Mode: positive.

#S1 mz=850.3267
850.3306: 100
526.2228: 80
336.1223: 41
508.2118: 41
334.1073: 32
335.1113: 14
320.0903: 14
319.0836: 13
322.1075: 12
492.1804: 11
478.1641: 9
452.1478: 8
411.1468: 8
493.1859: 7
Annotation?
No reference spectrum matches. No confident formula. Mass differences fit C12H20O10 to 526.2228. CE 27.5.

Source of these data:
Organism listed for the study: Coptis chinensis
Acquired on: Q Exactive
Data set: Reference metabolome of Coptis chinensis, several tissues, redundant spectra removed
